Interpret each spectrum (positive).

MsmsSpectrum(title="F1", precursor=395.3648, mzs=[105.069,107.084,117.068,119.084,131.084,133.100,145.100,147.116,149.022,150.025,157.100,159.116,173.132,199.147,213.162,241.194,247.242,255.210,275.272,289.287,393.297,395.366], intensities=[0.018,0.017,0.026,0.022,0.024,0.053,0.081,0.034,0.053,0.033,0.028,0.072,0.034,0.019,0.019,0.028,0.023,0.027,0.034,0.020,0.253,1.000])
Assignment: Ion formula probably C29H47+. This scan alone may not settle the call. (p = 0.84). RT 508 s.

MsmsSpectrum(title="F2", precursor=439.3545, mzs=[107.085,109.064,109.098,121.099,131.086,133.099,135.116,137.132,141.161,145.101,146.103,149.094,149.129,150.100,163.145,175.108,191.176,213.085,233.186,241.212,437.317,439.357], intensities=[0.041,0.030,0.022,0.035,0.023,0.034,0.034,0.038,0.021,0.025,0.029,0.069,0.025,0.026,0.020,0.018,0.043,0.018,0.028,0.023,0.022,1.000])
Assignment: Ion formula probably C30H47O2+. (p = 0.84). RT 499 s.

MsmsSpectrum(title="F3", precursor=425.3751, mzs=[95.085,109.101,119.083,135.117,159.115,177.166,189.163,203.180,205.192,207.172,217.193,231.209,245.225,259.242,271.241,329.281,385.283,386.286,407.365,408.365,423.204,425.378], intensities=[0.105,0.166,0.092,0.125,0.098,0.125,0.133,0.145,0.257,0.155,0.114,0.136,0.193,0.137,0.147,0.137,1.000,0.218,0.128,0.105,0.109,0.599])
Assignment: Precursor loses H2O to 407.365. Ion formula C30H49O+; adduct and structure open. (p = 1.00). RT 499 s.
Possible structures for C30H48O [M+H]+ (probability): 8% 13(18)-Oleanen-3-one, CC1(C)CCC2(C)CCC3(C)C(=C2C1)CCC1C2(C)CCC(=O)C(C)(C)C2CCC13C; 4% Urs-12-en-3-one, CC1CCC2(C)CCC3(C)C(=CCC4C5(C)CCC(=O)C(C)(C)C5CCC43C)C2C1C; 88% none of these

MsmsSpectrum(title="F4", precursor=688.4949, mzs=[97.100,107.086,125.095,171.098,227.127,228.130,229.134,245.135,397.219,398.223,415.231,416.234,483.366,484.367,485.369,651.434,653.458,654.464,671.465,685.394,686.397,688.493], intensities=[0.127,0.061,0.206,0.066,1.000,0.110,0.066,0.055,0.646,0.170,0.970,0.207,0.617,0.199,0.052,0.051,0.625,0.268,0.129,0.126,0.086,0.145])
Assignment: Precursor loses NH3 to 671.465, H2O + NH3 to 653.458. Ion formula probably C37H70NO10+. RT 495 s.

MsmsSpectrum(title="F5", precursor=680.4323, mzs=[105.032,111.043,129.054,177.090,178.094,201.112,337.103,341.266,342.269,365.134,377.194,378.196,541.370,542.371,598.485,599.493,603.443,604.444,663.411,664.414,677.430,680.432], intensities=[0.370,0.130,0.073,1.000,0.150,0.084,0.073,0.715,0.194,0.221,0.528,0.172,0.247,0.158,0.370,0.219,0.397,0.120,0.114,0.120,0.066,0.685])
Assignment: Ion formula probably C37H62NO10+. This scan alone may not settle the call. (p = 0.71). RT 497 s.

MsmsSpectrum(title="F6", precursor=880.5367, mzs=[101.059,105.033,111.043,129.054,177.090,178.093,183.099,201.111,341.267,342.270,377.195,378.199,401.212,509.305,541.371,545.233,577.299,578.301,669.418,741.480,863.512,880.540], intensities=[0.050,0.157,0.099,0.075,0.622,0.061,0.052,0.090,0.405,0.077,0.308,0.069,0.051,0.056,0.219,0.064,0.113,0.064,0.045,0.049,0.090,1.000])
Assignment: Precursor loses NH3 to 863.512. Ion C47H78NO14+, likely [M+NH4]+ of C47H74O14; structure open. (p = 0.82). RT 516 s.

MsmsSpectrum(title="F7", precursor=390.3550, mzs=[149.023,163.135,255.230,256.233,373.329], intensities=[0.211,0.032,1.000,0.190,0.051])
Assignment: Ion formula C22H48NO4+; adduct and structure open. Much of the strong signal is not assigned to this ion. RT 515 s.

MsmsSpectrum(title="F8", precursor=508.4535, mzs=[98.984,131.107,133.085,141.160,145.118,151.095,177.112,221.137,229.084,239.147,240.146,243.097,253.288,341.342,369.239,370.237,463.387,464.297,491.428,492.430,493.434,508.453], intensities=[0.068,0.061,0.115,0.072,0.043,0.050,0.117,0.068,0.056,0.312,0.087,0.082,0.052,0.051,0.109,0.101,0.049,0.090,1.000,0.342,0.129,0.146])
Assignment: Precursor loses NH3 to 491.428. Ion C28H62NO6+, likely [M+NH4]+ of C28H58O6; structure open. This scan alone may not settle the call. (p = 0.89). RT 518 s.
Possible structures for C28H58O6 [M+NH4]+ (probability): 36% 2-[2-[2-[2-(2-octadecoxyethoxy)ethoxy]ethoxy]ethoxy]ethanol, CCCCCCCCCCCCCCCCCCOCCOCCOCCOCCOCCO; 64% none of these

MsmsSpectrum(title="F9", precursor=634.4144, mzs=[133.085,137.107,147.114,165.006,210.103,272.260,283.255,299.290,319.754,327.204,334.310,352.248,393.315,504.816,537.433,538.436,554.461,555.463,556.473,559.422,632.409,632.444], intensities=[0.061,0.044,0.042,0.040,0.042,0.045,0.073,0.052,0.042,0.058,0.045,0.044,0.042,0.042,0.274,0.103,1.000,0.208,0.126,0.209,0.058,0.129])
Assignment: Precursor loses SO3 to 554.461. Ion C29H64NO11S+, likely [M+NH4]+ of C29H60O11S; structure open. RT 496 s.

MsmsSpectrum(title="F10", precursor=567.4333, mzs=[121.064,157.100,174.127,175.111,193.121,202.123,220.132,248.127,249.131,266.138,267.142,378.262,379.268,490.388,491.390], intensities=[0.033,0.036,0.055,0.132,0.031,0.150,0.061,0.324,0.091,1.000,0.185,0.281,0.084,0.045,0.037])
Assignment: Ion formula probably C32H59N2O6+. This scan alone may not settle the call. (p = 0.71). RT 514 s.

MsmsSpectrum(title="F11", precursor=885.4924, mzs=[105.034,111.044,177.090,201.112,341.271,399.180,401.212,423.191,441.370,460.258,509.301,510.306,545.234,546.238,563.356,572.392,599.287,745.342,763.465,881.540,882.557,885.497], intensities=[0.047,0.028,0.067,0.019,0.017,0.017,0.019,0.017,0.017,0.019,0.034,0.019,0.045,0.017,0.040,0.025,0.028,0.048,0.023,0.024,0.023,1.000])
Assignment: Ion formula probably C47H74NaO14+. (p = 0.59). RT 513 s.

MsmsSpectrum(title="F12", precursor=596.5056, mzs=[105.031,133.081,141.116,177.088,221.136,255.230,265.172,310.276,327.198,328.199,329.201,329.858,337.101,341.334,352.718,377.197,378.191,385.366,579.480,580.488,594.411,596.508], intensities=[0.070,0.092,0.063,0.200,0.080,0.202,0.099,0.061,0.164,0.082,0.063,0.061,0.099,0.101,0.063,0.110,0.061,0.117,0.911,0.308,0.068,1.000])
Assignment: Precursor loses NH3 to 579.480. Ion C32H70NO8+, likely [M+NH4]+ of C32H66O8; structure open. Likely class: Organooxygen compounds. This scan alone may not settle the call. (p = 0.90). RT 516 s.
Possible structures for C32H66O8 [M+NH4]+ (probability): 38% CCCCCCCCCCCCCCCCCCOCCOCCOCCOCCOCCOCCOCCO; 62% none of these

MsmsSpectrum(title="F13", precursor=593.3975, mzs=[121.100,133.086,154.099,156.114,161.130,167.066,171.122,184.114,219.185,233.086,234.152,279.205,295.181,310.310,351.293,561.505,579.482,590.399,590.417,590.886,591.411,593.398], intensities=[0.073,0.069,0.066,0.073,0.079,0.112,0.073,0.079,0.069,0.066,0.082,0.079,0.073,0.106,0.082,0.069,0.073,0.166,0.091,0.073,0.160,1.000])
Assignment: Ion formula probably C32H58NaO8+. Another ion of the same compound would help confirm this. RT 518 s.

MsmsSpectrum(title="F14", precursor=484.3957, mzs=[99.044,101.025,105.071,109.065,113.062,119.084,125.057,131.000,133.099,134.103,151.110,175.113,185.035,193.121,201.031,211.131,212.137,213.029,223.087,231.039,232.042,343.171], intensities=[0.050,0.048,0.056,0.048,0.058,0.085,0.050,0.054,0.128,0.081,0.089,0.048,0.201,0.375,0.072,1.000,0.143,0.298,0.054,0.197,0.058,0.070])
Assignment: Ion C28H54NO5+, likely [M+NH4]+ of C28H50O5; structure open. This scan alone may not settle the call. (p = 0.74). RT 506 s.

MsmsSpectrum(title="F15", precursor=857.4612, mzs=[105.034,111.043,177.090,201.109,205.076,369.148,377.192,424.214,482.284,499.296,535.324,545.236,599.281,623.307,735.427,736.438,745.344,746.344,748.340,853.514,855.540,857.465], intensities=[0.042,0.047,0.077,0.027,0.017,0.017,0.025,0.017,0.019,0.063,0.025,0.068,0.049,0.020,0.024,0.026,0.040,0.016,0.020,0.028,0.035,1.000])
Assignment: Ion C45H70NaO14+, likely [M+Na]+ of C45H70O14; structure open. Another ion of the same compound would help confirm this. (p = 0.73). RT 498 s.

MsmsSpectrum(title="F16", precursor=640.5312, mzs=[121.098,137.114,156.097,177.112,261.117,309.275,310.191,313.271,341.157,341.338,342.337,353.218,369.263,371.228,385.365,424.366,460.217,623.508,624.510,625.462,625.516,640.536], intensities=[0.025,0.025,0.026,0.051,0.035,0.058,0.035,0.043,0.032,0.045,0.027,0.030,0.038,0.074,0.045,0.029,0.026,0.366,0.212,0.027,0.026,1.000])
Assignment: Tentatively CCCCCCCCCCCCCCCCCCOCCOCCOCCOCCOCCOCCOCCOCCO or a related isomer (C34H70O9, [M+NH4]+). This scan alone may not settle the call. (p = 0.66). RT 514 s.
Possible structures for C34H70O9 [M+NH4]+ (probability): 66% CCCCCCCCCCCCCCCCCCOCCOCCOCCOCCOCCOCCOCCOCCO; 34% none of these

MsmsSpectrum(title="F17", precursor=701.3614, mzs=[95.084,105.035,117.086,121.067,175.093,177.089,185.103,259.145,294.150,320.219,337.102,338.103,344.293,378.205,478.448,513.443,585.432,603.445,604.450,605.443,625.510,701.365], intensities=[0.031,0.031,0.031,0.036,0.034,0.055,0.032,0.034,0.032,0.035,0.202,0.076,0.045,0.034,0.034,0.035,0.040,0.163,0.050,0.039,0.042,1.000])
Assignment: Ion formula probably C37H58KO10+. Another ion of the same compound would help confirm this. (p = 0.59). RT 501 s.

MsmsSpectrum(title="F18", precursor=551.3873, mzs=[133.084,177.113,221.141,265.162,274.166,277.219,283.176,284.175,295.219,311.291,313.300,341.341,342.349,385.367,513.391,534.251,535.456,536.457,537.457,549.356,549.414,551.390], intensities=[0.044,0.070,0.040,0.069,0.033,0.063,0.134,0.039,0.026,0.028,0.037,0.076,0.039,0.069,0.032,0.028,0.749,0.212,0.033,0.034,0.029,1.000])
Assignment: Ion formula C30H56NaO7+; adduct and structure open. Another ion of the same compound would help confirm this. RT 517 s.

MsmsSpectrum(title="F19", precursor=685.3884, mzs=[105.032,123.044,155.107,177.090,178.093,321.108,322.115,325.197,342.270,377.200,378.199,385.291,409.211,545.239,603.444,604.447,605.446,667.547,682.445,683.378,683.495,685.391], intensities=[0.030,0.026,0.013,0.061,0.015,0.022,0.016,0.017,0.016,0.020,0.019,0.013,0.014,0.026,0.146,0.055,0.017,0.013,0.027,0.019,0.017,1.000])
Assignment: Ion formula probably C37H58NaO10+. Another ion of the same compound would help confirm this. RT 497 s.

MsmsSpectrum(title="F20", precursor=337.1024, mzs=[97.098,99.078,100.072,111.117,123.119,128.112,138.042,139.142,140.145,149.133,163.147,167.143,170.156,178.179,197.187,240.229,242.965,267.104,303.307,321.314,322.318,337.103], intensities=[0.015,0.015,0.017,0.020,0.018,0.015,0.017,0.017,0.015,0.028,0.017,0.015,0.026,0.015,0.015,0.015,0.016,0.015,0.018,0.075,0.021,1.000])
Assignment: Ion formula probably C18H18NaO5+. Another ion of the same compound would help confirm this. RT 506 s.

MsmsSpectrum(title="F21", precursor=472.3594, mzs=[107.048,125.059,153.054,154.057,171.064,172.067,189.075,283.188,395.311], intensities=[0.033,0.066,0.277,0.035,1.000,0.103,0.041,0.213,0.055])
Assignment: Ion C26H50NO6+, likely [M+NH4]+ of C26H46O6; structure open. This scan alone may not settle the call. (p = 0.83). RT 505 s.

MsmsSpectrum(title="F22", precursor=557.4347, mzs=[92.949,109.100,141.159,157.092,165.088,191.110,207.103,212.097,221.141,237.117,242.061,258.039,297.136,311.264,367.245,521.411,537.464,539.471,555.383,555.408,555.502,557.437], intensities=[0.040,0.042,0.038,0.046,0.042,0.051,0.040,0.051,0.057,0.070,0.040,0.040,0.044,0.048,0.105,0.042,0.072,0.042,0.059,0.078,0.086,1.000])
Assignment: Precursor loses 2 H2O to 521.411. Ion formula C30H62NaO7+; adduct and structure open. Another ion of the same compound would help confirm this. RT 517 s.

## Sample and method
Species: Homo sapiens
Acquired on: maXis
Material: skin swab
Project: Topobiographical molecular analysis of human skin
